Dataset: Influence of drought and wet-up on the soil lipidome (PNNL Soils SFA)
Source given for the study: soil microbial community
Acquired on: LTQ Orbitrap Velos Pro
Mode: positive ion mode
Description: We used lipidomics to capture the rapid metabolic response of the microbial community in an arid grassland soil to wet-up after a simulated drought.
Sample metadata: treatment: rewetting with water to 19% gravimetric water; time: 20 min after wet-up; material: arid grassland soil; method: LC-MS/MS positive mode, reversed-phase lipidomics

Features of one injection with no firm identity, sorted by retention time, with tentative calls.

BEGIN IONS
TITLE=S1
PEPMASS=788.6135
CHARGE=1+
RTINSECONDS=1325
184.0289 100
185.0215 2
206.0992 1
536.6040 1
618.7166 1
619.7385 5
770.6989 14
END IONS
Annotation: Tentative composition C44H87NO8P+.

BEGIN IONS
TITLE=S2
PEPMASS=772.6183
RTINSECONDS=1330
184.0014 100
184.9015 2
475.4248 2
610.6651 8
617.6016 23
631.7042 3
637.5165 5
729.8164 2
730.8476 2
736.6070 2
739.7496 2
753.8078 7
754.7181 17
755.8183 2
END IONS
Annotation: Tentative composition C44H87NO7P+.

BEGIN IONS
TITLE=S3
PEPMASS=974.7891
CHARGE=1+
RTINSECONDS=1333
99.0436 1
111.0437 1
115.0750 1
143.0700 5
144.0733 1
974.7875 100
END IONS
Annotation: Low-mass fragments fit 143.0700 C7H11O3+, 115.0750 C6H11O2+, 111.0437 C6H7O2+, 99.0436 C5H7O2+.

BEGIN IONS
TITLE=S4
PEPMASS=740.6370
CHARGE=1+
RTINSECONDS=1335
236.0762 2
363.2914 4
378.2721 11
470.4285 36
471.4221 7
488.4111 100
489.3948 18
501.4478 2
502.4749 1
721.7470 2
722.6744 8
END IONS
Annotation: Tentative composition C44H86NO7+. A better scan would help confirm this.

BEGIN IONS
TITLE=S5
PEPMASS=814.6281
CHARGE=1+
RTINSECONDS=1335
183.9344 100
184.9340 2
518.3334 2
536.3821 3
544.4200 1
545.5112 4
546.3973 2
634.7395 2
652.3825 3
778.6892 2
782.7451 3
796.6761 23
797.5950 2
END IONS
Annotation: Tentative composition C46H89NO8P+. A better scan would help confirm this. Much of the strong signal is not assigned to this ion.

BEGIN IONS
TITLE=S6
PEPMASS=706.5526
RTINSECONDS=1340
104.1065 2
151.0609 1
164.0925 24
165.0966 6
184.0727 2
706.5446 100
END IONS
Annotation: Low-mass fragments fit 164.0925 C7H10N5+, 104.1065 C5H14NO+.

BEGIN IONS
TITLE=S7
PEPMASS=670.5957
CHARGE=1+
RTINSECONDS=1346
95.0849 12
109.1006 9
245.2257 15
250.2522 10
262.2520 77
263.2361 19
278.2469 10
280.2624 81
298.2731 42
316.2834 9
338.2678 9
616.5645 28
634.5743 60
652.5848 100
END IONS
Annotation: Tentatively the lipid Cer 40:1;O5 (C40H79NO6, [M+H]+). Estimated probability 0.86.
Fragment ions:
  652.5848 C40H78NO5+ (loss of H2O)
  634.5743 C40H76NO4+ (loss of 2 H2O)
  616.5645 C40H74NO3+ (loss of 3 H2O)
  338.2678 C20H36NO3+
  316.2834 C18H38NO3+
  298.2731 C18H36NO2+
  280.2624 C18H34NO+
  278.2469 C18H32NO+
  263.2361 C18H31O+
  262.2520 C18H32N+
  250.2522 C17H32N+
  245.2257 C18H29+
  109.1006 C8H13+
  95.0849 C7H11+

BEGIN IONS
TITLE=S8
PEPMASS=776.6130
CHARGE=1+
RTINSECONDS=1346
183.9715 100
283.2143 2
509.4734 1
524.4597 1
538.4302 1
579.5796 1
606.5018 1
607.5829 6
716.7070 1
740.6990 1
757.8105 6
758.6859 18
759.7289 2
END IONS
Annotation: Tentative composition C43H87NO8P+. A better scan would help confirm this. Much of the strong signal is not assigned to this ion.

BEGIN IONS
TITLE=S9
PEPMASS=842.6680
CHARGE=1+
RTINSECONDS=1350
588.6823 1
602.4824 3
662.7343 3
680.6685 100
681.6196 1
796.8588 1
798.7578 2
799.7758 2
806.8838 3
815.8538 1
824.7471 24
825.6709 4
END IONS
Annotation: Likely formula C48H91NO10 ([M+H]+, ion C48H92NO10+). A better scan would help confirm this. Estimated probability 0.75.

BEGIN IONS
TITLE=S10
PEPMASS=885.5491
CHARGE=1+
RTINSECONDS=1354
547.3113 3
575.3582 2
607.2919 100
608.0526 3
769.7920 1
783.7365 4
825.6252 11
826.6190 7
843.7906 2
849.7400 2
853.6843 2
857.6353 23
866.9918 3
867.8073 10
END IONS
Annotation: Tentatively Pheophytin-b, C=Cc1c(C)c2cc3nc(c4c5[nH]c(cc6nc(cc1[nH]2)C(C=O)=C6CC)c(C)c5C(=O)C4C(=O)OC)C(CCC(=O)OCC=C(C)CCCC(C)CCCC(C)CCCC(C)C)C3C or a related isomer (C55H72N4O6, [M+H]+). A better scan would help confirm this. Estimated probability 0.61.
Chance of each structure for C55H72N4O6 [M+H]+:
  Pheophytin-b, C=Cc1c(C)c2cc3nc(c4c5[nH]c(cc6nc(cc1[nH]2)C(C=O)=C6CC)c(C)c5C(=O)C4C(=O)OC)C(CCC(=O)OCC=C(C)CCCC(C)CCCC(C)CCCC(C)C)C3C, p=0.61
  other, p=0.39
Fragment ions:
  607.2919 C36H39N4O5+

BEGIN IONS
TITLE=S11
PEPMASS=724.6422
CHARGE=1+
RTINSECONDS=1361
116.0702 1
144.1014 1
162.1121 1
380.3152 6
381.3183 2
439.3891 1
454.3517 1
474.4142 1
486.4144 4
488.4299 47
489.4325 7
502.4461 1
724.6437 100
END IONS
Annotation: Tentative formulas, best first: C44H86NO6+ (77% of fragment height). Assuming C44H86NO6+: fragment formulas: 488.4299 C28H58NO5+, 486.4144 C28H56NO5+, 380.3152 C23H42NO3+.

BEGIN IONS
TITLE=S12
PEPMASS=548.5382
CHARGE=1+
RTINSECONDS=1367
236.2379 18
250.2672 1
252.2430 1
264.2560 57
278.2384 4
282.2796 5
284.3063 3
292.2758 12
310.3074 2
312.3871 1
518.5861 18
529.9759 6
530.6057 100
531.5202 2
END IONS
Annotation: Ion formula C36H70NO2+; adduct and structure open. A better scan would help confirm this. Much of the strong signal is not assigned to this ion.

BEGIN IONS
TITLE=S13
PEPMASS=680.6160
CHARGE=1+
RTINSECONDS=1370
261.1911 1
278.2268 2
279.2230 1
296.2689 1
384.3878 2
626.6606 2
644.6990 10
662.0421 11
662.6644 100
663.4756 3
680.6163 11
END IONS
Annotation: Reads as inorganic or metal-containing ion. Estimated probability 0.80.

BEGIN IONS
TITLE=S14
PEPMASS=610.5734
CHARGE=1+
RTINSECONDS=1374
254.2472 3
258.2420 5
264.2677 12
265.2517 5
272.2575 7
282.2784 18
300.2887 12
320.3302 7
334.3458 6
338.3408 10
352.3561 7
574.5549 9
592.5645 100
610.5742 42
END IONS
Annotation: Tentative composition C38H76NO4+. Estimated probability 0.78.
Fragment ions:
  610.5742 C38H76NO4+ (precursor)
  592.5645 C38H74NO3+ (loss of H2O)
  574.5549 C38H72NO2+ (loss of 2 H2O)
  352.3561 C23H46NO+
  338.3408 C22H44NO+
  334.3458 C23H44N+
  320.3302 C22H42N+
  300.2887 C18H38NO2+
  282.2784 C18H36NO+
  272.2575 C16H34NO2+
  265.2517 C18H33O+
  264.2677 C18H34N+
  258.2420 C15H32NO2+

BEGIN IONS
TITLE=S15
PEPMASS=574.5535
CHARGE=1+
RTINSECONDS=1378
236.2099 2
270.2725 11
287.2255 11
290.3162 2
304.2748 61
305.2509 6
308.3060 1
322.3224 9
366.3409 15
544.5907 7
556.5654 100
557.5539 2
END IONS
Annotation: Tentative composition C38H72NO2+. A better scan would help confirm this. Much of the strong signal is not assigned to this ion.
